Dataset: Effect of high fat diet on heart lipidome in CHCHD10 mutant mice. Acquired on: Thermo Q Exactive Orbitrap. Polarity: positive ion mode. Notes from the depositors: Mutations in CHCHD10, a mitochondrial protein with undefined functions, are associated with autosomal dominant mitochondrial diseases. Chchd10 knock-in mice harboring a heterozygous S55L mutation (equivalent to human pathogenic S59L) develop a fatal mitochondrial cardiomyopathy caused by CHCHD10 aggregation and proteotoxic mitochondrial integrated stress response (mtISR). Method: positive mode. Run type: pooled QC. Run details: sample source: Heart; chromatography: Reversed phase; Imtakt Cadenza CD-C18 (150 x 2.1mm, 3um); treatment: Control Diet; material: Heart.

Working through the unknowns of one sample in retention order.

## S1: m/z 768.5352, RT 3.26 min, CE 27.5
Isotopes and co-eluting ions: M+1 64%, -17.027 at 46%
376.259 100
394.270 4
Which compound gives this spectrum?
Ion C42H70N7O6+, likely [2M+NH4]+ of C21H33N3O3; structure open. Another ion of the same compound would help confirm this.
Peaks: 376.259 C21H34N3O3+

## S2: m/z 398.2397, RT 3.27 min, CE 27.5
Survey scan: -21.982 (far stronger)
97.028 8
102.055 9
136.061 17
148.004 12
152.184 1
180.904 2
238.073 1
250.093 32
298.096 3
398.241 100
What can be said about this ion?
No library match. No confident formula. By mass alone: 136.061 C5H6N5+, 102.055 C4H8NO2+, 97.028 C5H5O2+.

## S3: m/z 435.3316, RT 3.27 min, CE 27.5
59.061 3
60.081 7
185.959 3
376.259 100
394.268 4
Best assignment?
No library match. Candidate ion formulas, none certain: C24H43N4O3+, score 0.46. Neutral losses: C3H9N to 376.259. By mass alone: 60.081 C3H10N+.

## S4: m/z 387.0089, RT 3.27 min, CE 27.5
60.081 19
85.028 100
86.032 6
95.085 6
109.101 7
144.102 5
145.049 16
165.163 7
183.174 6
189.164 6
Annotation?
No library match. Candidate ion formulas, none certain: C8H13N4O10P2+, score 0.17. By mass alone: 165.163 C12H21+, 145.049 C6H9O4+, 109.101 C8H13+, 95.085 C7H11+, 85.028 C4H5O2+, 60.081 C3H10N+. The spectrum may be mixed.

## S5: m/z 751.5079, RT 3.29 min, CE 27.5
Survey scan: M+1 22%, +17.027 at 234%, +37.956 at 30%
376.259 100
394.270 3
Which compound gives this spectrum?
The ion at 376.259 would be the monomer if this is a proton-bound dimer. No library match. No confident formula.

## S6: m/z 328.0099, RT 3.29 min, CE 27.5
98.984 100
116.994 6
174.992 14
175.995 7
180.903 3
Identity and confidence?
Best ion formula, uncertain: C9H19Cl3O4P+. The selected precursor is its M+1 isotope peak.

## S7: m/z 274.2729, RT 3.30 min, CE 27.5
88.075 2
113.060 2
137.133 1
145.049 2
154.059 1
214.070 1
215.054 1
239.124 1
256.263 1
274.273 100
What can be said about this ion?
The ion is C16H36NO2+. A better scan would help confirm this.

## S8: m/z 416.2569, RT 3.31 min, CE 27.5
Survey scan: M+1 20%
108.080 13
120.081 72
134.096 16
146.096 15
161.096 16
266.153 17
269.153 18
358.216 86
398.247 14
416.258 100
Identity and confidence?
Ion C28H34NO2+, likely [M+H]+ of C28H33NO2; structure open. Class: Steroids and steroid derivatives.
Structure candidates for C28H33NO2 [M+H]+, most likely first: Metapristone, CC#CC1(O)CCC2C3CCC4=CC(=O)CCC4=C3C(c3ccc(NC)cc3)CC21C 0.57; other 0.43
Peaks: 416.258 precursor; 398.247 C28H32NO+; 358.216 C25H28NO+; 269.153 C18H21O2+; 266.153 C18H20NO+; 161.096 C11H13O+; 146.096 C10H12N+; 134.096 C9H12N+; 120.081 C8H10N+; 108.080 C7H10N+

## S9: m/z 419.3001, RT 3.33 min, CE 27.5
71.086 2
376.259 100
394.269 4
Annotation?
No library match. Candidate ion formulas, none certain: C23H39N4O3+, score 0.32.

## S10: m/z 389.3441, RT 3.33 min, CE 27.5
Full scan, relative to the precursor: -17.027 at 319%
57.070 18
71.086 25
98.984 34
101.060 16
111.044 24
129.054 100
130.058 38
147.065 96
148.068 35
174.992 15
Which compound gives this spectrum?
Likely Di(2-ethylhexyl) adipate, CCCCC(CC)COC(=O)CCCCC(=O)OCC(CC)CCCC (C22H42O4, [M+NH4]+). Class: Fatty Acyls. The selected precursor is its M+1 isotope peak.

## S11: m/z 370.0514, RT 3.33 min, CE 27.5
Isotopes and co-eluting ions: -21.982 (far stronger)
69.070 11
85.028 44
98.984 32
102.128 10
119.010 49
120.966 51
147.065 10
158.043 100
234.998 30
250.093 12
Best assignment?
Likely adenosine 5'-monophosphate, Nc1ncnc2c1ncn2C1OC(COP(=O)(O)O)C(O)C1O or a close isomer (C10H14N5O7P, [M+Na]+). Class: Purine nucleotides.
Structure candidates for C10H14N5O7P [M+Na]+, most likely first: adenosine 5'-monophosphate, Nc1ncnc2c1ncn2C1OC(COP(=O)(O)O)C(O)C1O 0.32; 3'-AMP, Nc1ncnc2c1ncn2C1OC(CO)C(OP(=O)(O)O)C1O 0.03; other 0.65
Peaks: 158.043 C5H5N5Na+; 119.010 C5H4NaO2+; 85.028 C4H5O2+; 69.070 C5H9+

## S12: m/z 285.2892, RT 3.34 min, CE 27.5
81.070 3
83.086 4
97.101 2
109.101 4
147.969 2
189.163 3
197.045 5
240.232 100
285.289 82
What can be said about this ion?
Likely N-[3-(Dimethylamino)propyl]dodecanamide, CCCCCCCCCCCC(=O)NCCCN(C)C or a close isomer (C17H36N2O, [M+H]+). Class: Fatty Acyls.
Structure candidates for C17H36N2O [M+H]+, most likely first: N-[3-(Dimethylamino)propyl]dodecanamide, CCCCCCCCCCCC(=O)NCCCN(C)C 0.86; other 0.14
Peaks: 285.289 precursor; 240.232 C15H30NO+

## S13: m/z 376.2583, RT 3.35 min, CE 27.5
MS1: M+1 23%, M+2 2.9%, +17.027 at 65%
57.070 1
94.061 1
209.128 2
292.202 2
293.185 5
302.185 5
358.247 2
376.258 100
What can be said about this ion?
Likely CC(C)(C)C(=O)Nc1cc(NC(=O)C(C)(C)C)cc(NC(=O)C(C)(C)C)c1 (C21H33N3O3, [M+H]+). Class: Benzene and substituted derivatives.
Structure candidates for C21H33N3O3 [M+H]+, most likely first: CC(C)(C)C(=O)Nc1cc(NC(=O)C(C)(C)C)cc(NC(=O)C(C)(C)C)c1 0.76; other 0.24
Peaks: 376.258 precursor; 302.185 C17H24N3O2+; 293.185 C16H25N2O3+; 292.202 C16H26N3O2+; 209.128 C11H17N2O2+; 57.070 C4H9+

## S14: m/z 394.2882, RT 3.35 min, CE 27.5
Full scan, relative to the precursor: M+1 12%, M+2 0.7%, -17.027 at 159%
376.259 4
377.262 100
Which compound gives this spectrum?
The ion is C21H37N4O3+. The selected precursor is its M+1 isotope peak.

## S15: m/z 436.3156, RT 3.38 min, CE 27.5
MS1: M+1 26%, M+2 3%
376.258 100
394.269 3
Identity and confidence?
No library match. Candidate ion formulas, none certain: C24H42N3O4+, score 0.88. If right, neutral C24H41N3O4, [M+H]+.

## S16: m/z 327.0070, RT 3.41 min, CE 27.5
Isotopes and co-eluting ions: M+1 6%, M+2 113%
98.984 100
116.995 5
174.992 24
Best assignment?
Best ion formula, uncertain: C9H19Cl3O4P+.
Structure candidates for C9H18Cl3O4P [M+H]+, most likely first: Tris(2-chloropropyl) phosphate, CC(Cl)COP(=O)(OCC(C)Cl)OCC(C)Cl 0.33; Tris(1-chloro-2-propyl)phosphate, CC(CCl)OP(=O)(OC(C)CCl)OC(C)CCl 0.17; bis(1-chloropropan-2-yl) 2-chloropropyl phosphate, CC(Cl)COP(=O)(OC(C)CCl)OC(C)CCl 0.06; 1-chloropropan-2-yl bis(2-chloropropyl) phosphate, CC(Cl)COP(=O)(OCC(C)Cl)OC(C)CCl 0.04; Tris(3-chloropropyl) phosphate, O=P(OCCCCl)(OCCCCl)OCCCCl 0.04; other 0.36

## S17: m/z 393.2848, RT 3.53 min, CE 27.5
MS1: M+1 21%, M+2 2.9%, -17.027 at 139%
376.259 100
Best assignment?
The ion is C21H37N4O3+. A better scan would help confirm this.
Peaks: 376.259 C21H34N3O3+

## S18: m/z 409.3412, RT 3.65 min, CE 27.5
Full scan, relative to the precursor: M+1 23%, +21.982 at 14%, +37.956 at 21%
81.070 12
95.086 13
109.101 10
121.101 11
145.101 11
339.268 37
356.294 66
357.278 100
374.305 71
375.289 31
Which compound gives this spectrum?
Best ion formula, uncertain: C24H45N2O3+.
Peaks: 374.305 C24H40NO2+; 356.294 C24H38NO+; 145.101 C11H13+; 121.101 C9H13+; 109.101 C8H13+; 95.086 C7H11+; 81.070 C6H9+

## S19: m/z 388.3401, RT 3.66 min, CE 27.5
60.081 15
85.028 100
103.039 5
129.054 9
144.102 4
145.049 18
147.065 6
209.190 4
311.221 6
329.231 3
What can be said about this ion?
Likely Di(2-ethylhexyl) adipate, CCCCC(CC)COC(=O)CCCCC(=O)OCC(CC)CCCC (C22H42O4, [M+NH4]+). Class: Fatty Acyls. A better scan would help confirm this. The spectrum may be mixed.
Structure candidates for C22H42O4 [M+NH4]+, most likely first: Di(2-ethylhexyl) adipate, CCCCC(CC)COC(=O)CCCCC(=O)OCC(CC)CCCC 0.85; other 0.15
Peaks: 209.190 C14H25O+; 147.065 C6H11O4+; 145.049 C6H9O4+; 129.054 C6H9O3+; 103.039 C4H7O3+; 85.028 C4H5O2+

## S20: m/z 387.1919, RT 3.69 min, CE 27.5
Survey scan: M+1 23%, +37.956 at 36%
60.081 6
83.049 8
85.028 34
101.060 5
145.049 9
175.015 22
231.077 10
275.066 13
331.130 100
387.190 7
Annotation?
Best ion formula, uncertain: C21H27N2O5+.
Peaks: 387.190 precursor; 331.130 C17H19N2O5+; 275.066 C13H11N2O5+; 145.049 C6H9O4+; 101.060 C5H9O2+; 85.028 C4H5O2+; 83.049 C5H7O+; 60.081 C3H10N+

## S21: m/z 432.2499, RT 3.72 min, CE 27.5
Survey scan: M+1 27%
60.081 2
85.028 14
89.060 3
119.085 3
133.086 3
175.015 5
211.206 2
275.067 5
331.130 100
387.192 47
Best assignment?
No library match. Candidate ion formulas, none certain: C21H39NO6P+, score 0.70. If right, neutral C21H38NO6P, [M+H]+. If C21H39NO6P+: main product ions: 387.192 C19H32O6P+, 331.130 C15H24O6P+, 275.067 C11H16O6P+, 175.015 C6H8O4P+, 85.028 C4H5O2+. Neutral losses: C2H7N to 387.192.

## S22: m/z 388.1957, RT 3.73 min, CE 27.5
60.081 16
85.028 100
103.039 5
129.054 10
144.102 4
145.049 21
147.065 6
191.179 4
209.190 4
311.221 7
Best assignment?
Ion C18H30NO8+, likely [M+H]+ of C18H29NO8; structure open. Class: Fatty Acyls. The spectrum may be mixed.
Peaks: 209.190 C14H25O+; 147.065 C6H11O4+; 145.049 C6H9O4+; 144.102 C7H14NO2+; 129.054 C6H9O3+; 103.039 C4H7O3+; 85.028 C4H5O2+; 60.081 C3H10N+

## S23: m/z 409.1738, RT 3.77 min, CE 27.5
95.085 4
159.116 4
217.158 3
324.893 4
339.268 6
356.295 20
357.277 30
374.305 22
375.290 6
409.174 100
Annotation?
Best ion formula, uncertain: C21H26N2NaO5+. Another ion of the same compound would help confirm this. The spectrum may be mixed.

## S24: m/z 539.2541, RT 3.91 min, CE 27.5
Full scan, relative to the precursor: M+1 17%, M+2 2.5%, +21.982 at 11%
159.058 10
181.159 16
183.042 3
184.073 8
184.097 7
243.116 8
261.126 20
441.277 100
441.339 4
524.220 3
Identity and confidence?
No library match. Candidate ion formulas, none certain: C23H44N2O8PS+, score 0.60. If right, neutral C23H43N2O8PS, [M+H]+. If C23H44N2O8PS+: peaks explained: 441.277 C23H41N2O4S+, 184.097 C9H14NO3+, 181.159 C12H21O+, 159.058 C6H11N2OS+. Neutral losses: H3PO4 to 441.277.

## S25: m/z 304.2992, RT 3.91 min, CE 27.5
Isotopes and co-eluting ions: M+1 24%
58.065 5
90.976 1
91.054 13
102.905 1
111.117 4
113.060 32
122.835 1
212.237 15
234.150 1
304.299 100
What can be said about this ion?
The ion is C21H38N+. Class: Benzene and substituted derivatives.
Peaks: 304.299 precursor; 212.237 C14H30N+; 111.117 C8H15+; 91.054 C7H7+; 58.065 C3H8N+

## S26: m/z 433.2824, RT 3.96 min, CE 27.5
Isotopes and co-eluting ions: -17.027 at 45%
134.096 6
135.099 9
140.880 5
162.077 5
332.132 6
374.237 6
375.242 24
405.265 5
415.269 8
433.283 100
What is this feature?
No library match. No confident formula. By mass alone: 162.077 C7H8N5+, 134.096 C9H12N+.

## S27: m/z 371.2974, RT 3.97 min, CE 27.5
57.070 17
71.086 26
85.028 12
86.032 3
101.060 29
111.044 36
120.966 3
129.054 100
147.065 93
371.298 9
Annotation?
A weak lead: CAR 14:1, C21H40NO4, [M]+. The selected precursor is its M+1 isotope peak. The spectrum may be mixed.

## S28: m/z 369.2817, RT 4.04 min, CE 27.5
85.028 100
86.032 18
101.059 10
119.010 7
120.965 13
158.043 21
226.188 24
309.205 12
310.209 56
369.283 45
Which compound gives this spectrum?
Best ion formula, uncertain: C21H38NO4+. The selected precursor is its M+1 isotope peak.

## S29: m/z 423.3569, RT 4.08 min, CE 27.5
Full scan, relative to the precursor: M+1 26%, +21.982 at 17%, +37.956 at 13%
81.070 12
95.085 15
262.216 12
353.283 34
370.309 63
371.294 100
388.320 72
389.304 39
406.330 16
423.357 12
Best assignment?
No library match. Candidate ion formulas, none certain: C25H47N2O3+, score 0.94. If right, neutral C25H46N2O3, [M+H]+. If C25H47N2O3+: fragments: 406.330 C25H44NO3+, 388.320 C25H42NO2+, 370.309 C25H40NO+, 262.216 C17H28NO+, 95.085 C7H11+, 81.070 C6H9+. Neutral losses: NH3 to 406.330, H2O + NH3 to 388.320.

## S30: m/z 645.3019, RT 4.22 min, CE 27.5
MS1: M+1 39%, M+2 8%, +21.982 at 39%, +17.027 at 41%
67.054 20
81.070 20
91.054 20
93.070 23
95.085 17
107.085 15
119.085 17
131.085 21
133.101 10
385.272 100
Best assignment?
A weak lead: LPI 22:6, C31H49O12P, [M+H]+.
Peaks: 133.101 C10H13+; 131.085 C10H11+; 119.085 C9H11+; 107.085 C8H11+; 95.085 C7H11+; 93.070 C7H9+; 91.054 C7H7+; 81.070 C6H9+; 67.054 C5H7+
